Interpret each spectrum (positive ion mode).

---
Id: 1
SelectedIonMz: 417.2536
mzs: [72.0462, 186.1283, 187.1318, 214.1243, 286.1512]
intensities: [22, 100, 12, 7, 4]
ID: Formula candidates: C19H37N4O4S+ (61% of fragment height). Retention time: 253 s.

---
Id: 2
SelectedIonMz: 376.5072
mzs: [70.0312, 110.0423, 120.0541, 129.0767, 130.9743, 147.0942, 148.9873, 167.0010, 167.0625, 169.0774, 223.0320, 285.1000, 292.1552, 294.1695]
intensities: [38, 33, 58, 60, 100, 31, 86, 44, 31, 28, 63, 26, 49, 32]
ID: Likely inorganic or metal-containing ion. A better scan would help confirm this. Estimated probability 0.78. Retention time: 257 s.

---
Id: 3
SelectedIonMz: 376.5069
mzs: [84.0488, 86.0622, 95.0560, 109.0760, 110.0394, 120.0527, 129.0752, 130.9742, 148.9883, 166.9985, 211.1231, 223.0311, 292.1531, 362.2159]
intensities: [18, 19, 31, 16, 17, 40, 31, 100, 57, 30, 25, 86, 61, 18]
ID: Likely inorganic or metal-containing ion. A better scan would help confirm this. Estimated probability 0.78. Retention time: 258 s.

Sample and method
Organism listed for the study: Skin microbe isolates
Mass spectrometer: impact HD
Study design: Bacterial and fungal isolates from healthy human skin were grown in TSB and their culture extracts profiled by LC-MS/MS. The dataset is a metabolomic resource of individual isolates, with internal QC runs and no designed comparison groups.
Medium: TSB
Extract: SPE HLB, 100% MeOH elution
Setting: human skin isolate
Material: culture extract of skin isolate
Dataset: Human Skin Microbiome Isolates
Accession: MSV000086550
